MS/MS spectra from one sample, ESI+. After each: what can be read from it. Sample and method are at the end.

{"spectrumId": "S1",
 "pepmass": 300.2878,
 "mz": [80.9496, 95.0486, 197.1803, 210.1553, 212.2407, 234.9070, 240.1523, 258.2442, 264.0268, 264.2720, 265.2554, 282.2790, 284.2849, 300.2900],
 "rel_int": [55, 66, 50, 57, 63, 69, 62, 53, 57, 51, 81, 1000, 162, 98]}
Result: Likely formula C18H37NO2 ([M+H]+, ion C18H38NO2+). Retention time: 5.5 min.
Peaks: 300.2900 precursor; 282.2790 C18H36NO+; 258.2442 C15H32NO2+; 95.0486 C6H7O+

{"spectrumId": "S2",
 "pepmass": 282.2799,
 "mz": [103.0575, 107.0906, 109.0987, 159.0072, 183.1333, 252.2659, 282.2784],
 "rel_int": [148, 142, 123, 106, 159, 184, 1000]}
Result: Tentative composition C18H36NO+. Retention time: 5.5 min.

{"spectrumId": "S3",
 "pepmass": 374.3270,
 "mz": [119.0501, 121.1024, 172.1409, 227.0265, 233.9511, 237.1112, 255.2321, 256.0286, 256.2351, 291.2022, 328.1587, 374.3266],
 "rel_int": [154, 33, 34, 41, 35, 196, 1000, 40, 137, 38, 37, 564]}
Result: Tentative composition C21H44NO4+. This scan alone may not settle the call. Retention time: 5.5 min.
Peaks: 374.3266 precursor; 255.2321 C16H31O2+; 119.0501 C8H7O+

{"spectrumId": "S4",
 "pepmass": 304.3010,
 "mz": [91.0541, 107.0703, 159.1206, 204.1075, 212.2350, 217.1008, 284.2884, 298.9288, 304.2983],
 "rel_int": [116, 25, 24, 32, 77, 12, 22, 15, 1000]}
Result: Tentative composition C21H38N+. Retention time: 5.7 min.

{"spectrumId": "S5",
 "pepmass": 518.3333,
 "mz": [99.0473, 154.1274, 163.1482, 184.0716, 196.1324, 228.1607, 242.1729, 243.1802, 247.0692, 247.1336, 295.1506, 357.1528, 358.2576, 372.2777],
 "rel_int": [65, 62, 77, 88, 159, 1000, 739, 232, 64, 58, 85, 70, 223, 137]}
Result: Losses from the precursor: C6H10O4 to 372.2777. By mass alone: 163.1482 C12H19+. No confident formula. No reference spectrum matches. Retention time: 5.7 min.

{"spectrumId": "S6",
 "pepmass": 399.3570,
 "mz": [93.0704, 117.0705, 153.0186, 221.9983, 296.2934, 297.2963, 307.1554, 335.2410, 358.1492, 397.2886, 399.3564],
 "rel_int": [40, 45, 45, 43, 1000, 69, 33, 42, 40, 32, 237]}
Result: Likely formula C23H46N2O3 ([M+H]+, ion C23H47N2O3+). Likely class: Carboxylic acids and derivatives. Retention time: 5.8 min.
Chance of each structure for C23H46N2O3 [M+H]+: pendecamaine, CCCCCCCCCCCCCCCC(=O)NCCC[N+](C)(C)CC(=O)[O-] (0.49); something else (0.51)
Peaks: 399.3564 precursor; 296.2934 C19H38NO+; 117.0705 C9H9+; 93.0704 C7H9+

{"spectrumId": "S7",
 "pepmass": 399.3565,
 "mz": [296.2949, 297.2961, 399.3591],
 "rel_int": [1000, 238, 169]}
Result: [M+H]+ of C23H46N2O3; a weak lead is pendecamaine, CCCCCCCCCCCCCCCC(=O)NCCC[N+](C)(C)CC(=O)[O-] or something close to it. Retention time: 5.8 min.
Chance of each structure for C23H46N2O3 [M+H]+: pendecamaine, CCCCCCCCCCCCCCCC(=O)NCCC[N+](C)(C)CC(=O)[O-] (0.68); something else (0.32)
Peaks: 399.3591 precursor; 296.2949 C19H38NO+

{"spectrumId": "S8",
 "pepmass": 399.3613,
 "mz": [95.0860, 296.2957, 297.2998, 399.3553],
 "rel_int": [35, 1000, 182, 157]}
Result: [M+H]+ of C23H46N2O3; probably pendecamaine, CCCCCCCCCCCCCCCC(=O)NCCC[N+](C)(C)CC(=O)[O-] or a near isomer. Likely class: Carboxylic acids and derivatives. Retention time: 5.9 min.
Chance of each structure for C23H46N2O3 [M+H]+: pendecamaine, CCCCCCCCCCCCCCCC(=O)NCCC[N+](C)(C)CC(=O)[O-] (0.80); something else (0.20)
Peaks: 399.3553 precursor; 296.2957 C19H38NO+

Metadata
Organism or sample type: Homo sapiens
MS platform: maXis
Preparation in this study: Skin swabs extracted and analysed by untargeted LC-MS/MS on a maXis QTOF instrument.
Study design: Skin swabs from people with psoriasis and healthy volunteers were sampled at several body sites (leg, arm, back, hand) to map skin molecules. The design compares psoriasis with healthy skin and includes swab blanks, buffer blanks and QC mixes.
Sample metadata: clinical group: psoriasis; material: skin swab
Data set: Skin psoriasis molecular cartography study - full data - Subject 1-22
Tags: Skin, Psoriasis
Repository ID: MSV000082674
